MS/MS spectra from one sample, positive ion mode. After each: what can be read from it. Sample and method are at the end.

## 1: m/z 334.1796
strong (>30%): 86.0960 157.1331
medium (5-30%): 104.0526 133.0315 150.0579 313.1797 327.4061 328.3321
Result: Tentatively Ala-Leu-Met, CSCCC(NC(=O)C(CC(C)C)NC(=O)C(C)N)C(=O)O or a related isomer (C14H27N3O4S, [M+H]+). (p = 0.51). Elutes at 420 s.
Peaks:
  86.0960 C5H12N+
  104.0526 C4H10NS+
  133.0315 C5H9O2S+
  150.0579 C5H12NO2S+ (C9H16N2O2 lost)
  157.1331 C8H17N2O+ (C6H11NO3S lost)
Candidates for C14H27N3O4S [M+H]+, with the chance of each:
  0.20 Ala-Leu-Met, CSCCC(NC(=O)C(CC(C)C)NC(=O)C(C)N)C(=O)O
  0.12 Ala-Ile-Met, CCC(C)C(NC(=O)C(C)N)C(=O)NC(CCSC)C(=O)O
  0.68 none of these

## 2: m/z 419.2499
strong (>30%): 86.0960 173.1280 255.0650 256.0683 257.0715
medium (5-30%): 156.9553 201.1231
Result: Fragments with one fitting formula: 173.1280 C8H17N2O2+, 86.0960 C5H12N+. Possible markers: 86.0960 (leucine or isoleucine immonium). Elutes at 442 s.

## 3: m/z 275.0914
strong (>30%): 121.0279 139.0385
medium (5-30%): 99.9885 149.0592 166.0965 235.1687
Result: Tentatively Afzelechin, Oc1ccc(C2Oc3cc(O)cc(O)c3CC2O)cc1 (C15H14O5, [M+H]+). Class: Flavonoids. (p = 0.58). Elutes at 506 s.
Peaks:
  121.0279 C7H5O2+ (C8H10O3 lost)
  139.0385 C7H7O3+ (C8H8O2 lost)
  149.0592 C9H9O2+ (C6H6O3 lost)
Candidates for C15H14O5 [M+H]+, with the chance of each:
  0.58 Afzelechin, Oc1ccc(C2Oc3cc(O)cc(O)c3CC2O)cc1
  0.06 Luteoliflavan, Oc1cc(O)c2c(c1)OC(c1ccc(O)c(O)c1)CC2
  0.05 3-(2,4,6-trihydroxyphenyl)-1-(4-hydroxyphenyl)-propan-1-one, O=C(CCc1c(O)cc(O)cc1O)c1ccc(O)cc1
  0.31 none of these

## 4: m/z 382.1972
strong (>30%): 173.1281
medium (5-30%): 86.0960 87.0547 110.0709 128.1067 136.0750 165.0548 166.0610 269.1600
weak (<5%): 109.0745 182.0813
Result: Ion C18H28N3O6+, likely [M+H]+ of C18H27N3O6; structure open. (p = 0.98). Elutes at 433 s.
Peaks:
  86.0960 C5H12N+
  87.0547 C3H7N2O+
  110.0709 C5H8N3+
  128.1067 C7H14NO+
  136.0750 C8H10NO+
  165.0548 C9H9O3+
  166.0610 C7H8N3O2+
  173.1281 C8H17N2O2+
  182.0813 C9H12NO3+
Candidates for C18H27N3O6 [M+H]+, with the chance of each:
  0.06 Ser-Leu-Tyr, CC(C)CC(NC(=O)C(N)CO)C(=O)NC(Cc1ccc(O)cc1)C(=O)O
  0.04 Ser-Ile-Tyr, CCC(C)C(NC(=O)C(N)CO)C(=O)NC(Cc1ccc(O)cc1)C(=O)O
  0.90 none of these

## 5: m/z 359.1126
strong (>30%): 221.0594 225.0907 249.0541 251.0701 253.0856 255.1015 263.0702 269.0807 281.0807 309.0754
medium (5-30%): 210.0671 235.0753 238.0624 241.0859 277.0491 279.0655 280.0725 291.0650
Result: No annotation. Elutes at 400 s.

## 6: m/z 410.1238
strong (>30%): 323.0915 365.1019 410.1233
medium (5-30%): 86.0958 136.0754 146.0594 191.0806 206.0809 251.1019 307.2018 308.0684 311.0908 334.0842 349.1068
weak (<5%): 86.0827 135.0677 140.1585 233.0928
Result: Mass differences fit CH3NO to 365.1019. Fragments with one fitting formula: 136.0754 C8H10NO+, 86.0958 C5H12N+. Possible markers: 136.0754 (tyrosine immonium). Elutes at 493 s.

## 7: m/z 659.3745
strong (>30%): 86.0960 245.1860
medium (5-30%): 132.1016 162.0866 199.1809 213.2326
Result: Fragments with one fitting formula: 132.1016 C6H14NO2+, 86.0960 C5H12N+. Possible markers: 86.0960 (leucine or isoleucine immonium). Elutes at 471 s.

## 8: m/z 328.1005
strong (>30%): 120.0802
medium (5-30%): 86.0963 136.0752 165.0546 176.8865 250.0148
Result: Fragments with one fitting formula: 136.0752 C8H10NO+, 120.0802 C8H10N+, 86.0963 C5H12N+. Possible markers: 120.0802 (phenylalanine immonium). Formula candidates: C12H19NNaO8+, score 0.47; C18H18NO3S+, score 0.36. Elutes at 413 s.

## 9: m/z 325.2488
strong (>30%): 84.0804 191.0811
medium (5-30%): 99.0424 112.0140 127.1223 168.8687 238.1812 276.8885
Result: Fragments with one fitting formula: 127.1223 C7H15N2+, 84.0804 C5H10N+. Possible markers: 84.0804 (lysine or pipecolate immonium). Elutes at 445 s.

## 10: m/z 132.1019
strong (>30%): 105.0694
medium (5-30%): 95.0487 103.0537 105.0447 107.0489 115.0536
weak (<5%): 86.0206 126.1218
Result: Ion formula C6H14NO2+; adduct and structure open. Some main peaks are unassigned, so the spectrum may be mixed. Elutes at 474 s.

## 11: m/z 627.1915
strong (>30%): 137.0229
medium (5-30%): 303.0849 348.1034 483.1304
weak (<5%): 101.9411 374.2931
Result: Best ion formula, uncertain: C28H35O16+. (p = 0.68). Elutes at 384 s.
Peaks:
  137.0229 C7H5O3+
  303.0849 C16H15O6+

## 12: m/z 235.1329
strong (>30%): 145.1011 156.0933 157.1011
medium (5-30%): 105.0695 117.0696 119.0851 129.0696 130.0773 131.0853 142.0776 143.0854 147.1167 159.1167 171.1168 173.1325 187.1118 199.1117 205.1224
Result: Ion C14H19O3+, likely [M+H]+ of C14H18O3; structure open. (p = 0.76). Elutes at 430 s.
Peaks:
  105.0695 C8H9+ (C6H10O3 lost)
  117.0696 C9H9+ (C5H10O3 lost)
  119.0851 C9H11+ (C5H8O3 lost)
  129.0696 C10H9+ (C4H10O3 lost)
  130.0773 C10H10+•
  131.0853 C10H11+ (C4H8O3 lost)
  142.0776 C11H10+•
  143.0854 C11H11+ (C3H8O3 lost)
  145.1011 C11H13+ (C3H6O3 lost)
  147.1167 C11H15+ (C3H4O3 lost)
  156.0933 C12H12+•
  157.1011 C12H13+ (C2H6O3 lost)
  159.1167 C12H15+ (C2H4O3 lost)
  171.1168 C13H15+ (CH2O2 + H2O lost)
  173.1325 C13H17+ (CH2O3 lost)
  187.1118 C13H15O+ (CH4O2 lost)
  199.1117 C14H15O+ (2 H2O lost)
  205.1224 C13H17O2+ (CH2O lost)
Candidates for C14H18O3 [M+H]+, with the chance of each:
  0.07 Pterosin G, Cc1cc2c(c(C)c1CCO)C(=O)C(CO)C2
  0.04 CC1=CC2CC(C)(C)C(O)C2C2=C1COC2=O
  0.89 none of these

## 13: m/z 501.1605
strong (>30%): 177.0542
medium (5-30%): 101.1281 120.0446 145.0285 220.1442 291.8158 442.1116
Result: Best ion formula, uncertain: C22H29O13+. (p = 0.86). Elutes at 408 s.
Peaks:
  145.0285 C9H5O2+
  177.0542 C10H9O3+
Candidates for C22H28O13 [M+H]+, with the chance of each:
  0.14 4-Methylumbelliferyl beta-cellobioside, Cc1cc(=O)oc2cc(OC3OC(CO)C(OC4OC(CO)C(O)C(O)C4O)C(O)C3O)ccc12
  0.07 Cc1cc(=O)oc2cc(OC3OC(CO)C(O)C(O)C3OC3OC(CO)C(O)C(O)C3O)ccc12
  0.79 none of these

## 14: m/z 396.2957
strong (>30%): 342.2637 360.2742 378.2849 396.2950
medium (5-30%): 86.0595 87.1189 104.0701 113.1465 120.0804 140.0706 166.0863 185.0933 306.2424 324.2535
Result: Mass differences fit 2 H2O to 360.2742, 3 H2O to 342.2637. Fragments with one fitting formula: 140.0706 C7H10NO2+, 120.0804 C8H10N+, 104.0701 C4H10NO2+, 86.0595 C4H8NO+. Elutes at 388 s.

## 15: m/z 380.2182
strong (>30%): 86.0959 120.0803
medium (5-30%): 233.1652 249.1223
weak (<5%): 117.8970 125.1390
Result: Tentatively Leu-Phe-Thr, CC(C)CC(N)C(=O)NC(Cc1ccccc1)C(=O)NC(C(=O)O)C(C)O or a related isomer (C19H29N3O5, [M+H]+). Class: Polypeptides. (p = 0.52). Elutes at 484 s.
Peaks:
  86.0959 C5H12N+
  120.0803 C8H10N+
  249.1223 C13H17N2O3+ (C6H13NO2 lost)
Candidates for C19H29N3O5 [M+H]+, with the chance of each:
  0.22 Ile-Phe-Thr, CCC(C)C(N)C(=O)NC(Cc1ccccc1)C(=O)NC(C(=O)O)C(C)O
  0.19 Leu-Phe-Thr, CC(C)CC(N)C(=O)NC(Cc1ccccc1)C(=O)NC(C(=O)O)C(C)O
  0.59 none of these

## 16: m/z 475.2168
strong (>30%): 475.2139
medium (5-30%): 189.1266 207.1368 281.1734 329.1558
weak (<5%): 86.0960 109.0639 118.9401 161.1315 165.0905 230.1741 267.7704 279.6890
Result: Fragments with one fitting formula: 165.0905 C10H13O2+, 161.1315 C12H17+, 86.0960 C5H12N+. Formula candidates: C21H32N4NaO7+, score 0.09. Elutes at 494 s.

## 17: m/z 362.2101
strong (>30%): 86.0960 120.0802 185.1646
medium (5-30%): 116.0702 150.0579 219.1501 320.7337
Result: Tentatively Leu-Val-Met, CSCCC(NC(=O)C(NC(=O)C(N)CC(C)C)C(C)C)C(=O)O or a related isomer (C16H31N3O4S, [M+H]+). (p = 0.51). Elutes at 461 s.
Peaks:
  86.0960 C5H12N+
  116.0702 C5H10NO2+
  120.0802 C8H10N+
  150.0579 C5H12NO2S+
  185.1646 C10H21N2O+ (C6H11NO3S lost)

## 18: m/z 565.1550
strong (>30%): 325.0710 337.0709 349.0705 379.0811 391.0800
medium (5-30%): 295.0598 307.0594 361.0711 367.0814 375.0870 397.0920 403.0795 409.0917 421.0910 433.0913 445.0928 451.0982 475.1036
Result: Ion formula C26H29O14+; adduct and structure open. Elutes at 479 s.

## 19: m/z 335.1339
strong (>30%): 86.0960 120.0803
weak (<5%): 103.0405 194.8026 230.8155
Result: Fragments with one fitting formula: 120.0803 C8H10N+, 86.0960 C5H12N+. Possible markers: 120.0803 (phenylalanine immonium), 86.0960 (leucine or isoleucine immonium). Elutes at 449 s.

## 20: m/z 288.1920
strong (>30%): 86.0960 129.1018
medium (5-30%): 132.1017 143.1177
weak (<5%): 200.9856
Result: Ion C13H26N3O4+, likely [M+H]+ of C13H25N3O4; structure open. Class: Carboxylic acids and derivatives. (p = 0.83). Elutes at 440 s.
Peaks:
  86.0960 C5H12N+
  129.1018 C6H13N2O+ (C7H13NO3 lost)
  132.1017 C6H14NO2+ (C7H12N2O2 lost)
  143.1177 C7H15N2O+ (C6H11NO3 lost)
Candidates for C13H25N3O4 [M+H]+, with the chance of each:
  0.26 Gly-Val-Ile, CCC(C)C(NC(=O)C(NC(=O)CN)C(C)C)C(=O)O
  0.06 Gly-Val-Leu, CC(C)CC(NC(=O)C(NC(=O)CN)C(C)C)C(=O)O
  0.68 none of these

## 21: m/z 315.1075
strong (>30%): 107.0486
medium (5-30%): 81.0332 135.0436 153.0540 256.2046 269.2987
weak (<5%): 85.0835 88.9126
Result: Ion C14H19O8+, likely [M+H]+ of C14H18O8; structure open. (p = 0.71). Elutes at 399 s.
Peaks:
  81.0332 C5H5O+
  107.0486 C7H7O+
  135.0436 C8H7O2+ (C6H12O6 lost)
  153.0540 C8H9O3+ (C6H10O5 lost)

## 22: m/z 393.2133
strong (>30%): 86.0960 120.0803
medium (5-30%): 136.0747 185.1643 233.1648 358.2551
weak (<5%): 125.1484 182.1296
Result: Tentatively Leu-Phe-Asn, CC(C)CC(N)C(=O)NC(Cc1ccccc1)C(=O)NC(CC(N)=O)C(=O)O or a related isomer (C19H28N4O5, [M+H]+). Class: Polypeptides. (p = 0.52). Elutes at 475 s.
Peaks:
  86.0960 C5H12N+
  120.0803 C8H10N+
  136.0747 C8H10NO+
  185.1643 C10H21N2O+
  233.1648 C14H21N2O+ (C5H8N2O4 lost)
Candidates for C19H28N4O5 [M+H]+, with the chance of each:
  0.07 Leu-Phe-Asn, CC(C)CC(N)C(=O)NC(Cc1ccccc1)C(=O)NC(CC(N)=O)C(=O)O
  0.04 Ile-Phe-Asn, CCC(C)C(N)C(=O)NC(Cc1ccccc1)C(=O)NC(CC(N)=O)C(=O)O
  0.89 none of these

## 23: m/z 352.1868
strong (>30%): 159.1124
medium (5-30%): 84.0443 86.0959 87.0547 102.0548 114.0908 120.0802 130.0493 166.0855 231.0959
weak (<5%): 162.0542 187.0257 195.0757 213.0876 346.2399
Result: Tentatively Ser-Val-Phe, CC(C)C(NC(=O)C(N)CO)C(=O)NC(Cc1ccccc1)C(=O)O or a related isomer (C17H25N3O5, [M+H]+). (p = 0.51). Elutes at 500 s.
Peaks:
  84.0443 C4H6NO+
  86.0959 C5H12N+
  87.0547 C3H7N2O+
  102.0548 C4H8NO2+
  114.0908 C6H12NO+
  120.0802 C8H10N+
  130.0493 C5H8NO3+
  159.1124 C7H15N2O2+ (C10H11NO3 lost)
  162.0542 C9H8NO2+ (C8H18N2O3 lost)
  166.0855 C9H12NO2+ (C8H14N2O3 lost)
  195.0757 C9H11N2O3+ (C8H15NO2 lost)
  231.0959 C9H15N2O5+ (C8H11N lost)
Candidates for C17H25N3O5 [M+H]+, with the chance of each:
  0.19 Ser-Val-Phe, CC(C)C(NC(=O)C(N)CO)C(=O)NC(Cc1ccccc1)C(=O)O
  0.04 Val-Ser-Phe, CC(C)C(N)C(=O)NC(CO)C(=O)NC(Cc1ccccc1)C(=O)O
  0.77 none of these

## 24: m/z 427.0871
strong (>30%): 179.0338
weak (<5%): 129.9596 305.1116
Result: Best ion formula, uncertain: C18H19O12+. (p = 0.75). Elutes at 506 s.
Peaks:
  179.0338 C9H7O4+
Candidates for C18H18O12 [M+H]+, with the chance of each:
  0.26 O=C(O)CC(=O)OCC1OC(Oc2cc3ccc(=O)oc3cc2O)C(O)C(O)C1O
  0.74 none of these

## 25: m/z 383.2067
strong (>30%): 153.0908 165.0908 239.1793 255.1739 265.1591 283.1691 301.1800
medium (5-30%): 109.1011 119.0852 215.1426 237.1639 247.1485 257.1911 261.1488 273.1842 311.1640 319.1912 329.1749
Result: Ion C20H31O7+, likely [M+H]+ of C20H30O7; structure open. (p = 0.85). Elutes at 515 s.
Peaks:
  109.1011 C8H13+
  119.0852 C9H11+
  153.0908 C9H13O2+
  165.0908 C10H13O2+
  215.1426 C15H19O+ (C5H12O6 lost)
  237.1639 C18H21+ (C2H10O7 lost)
  239.1793 C18H23+ (C2H8O7 lost)
  255.1739 C18H23O+ (C2H8O6 lost)
  273.1842 C18H25O2+ (C2H6O5 lost)
  283.1691 C19H23O2+ (CH8O5 lost)
  311.1640 C20H23O3+ (H8O4 lost)

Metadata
Species: Sorghum bicolor
Instrument: Orbitrap Fusion
Strain: accession PI29
Material: root
Method: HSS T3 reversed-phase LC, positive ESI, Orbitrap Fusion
Title: Sorghum Root Metabolomics
Repository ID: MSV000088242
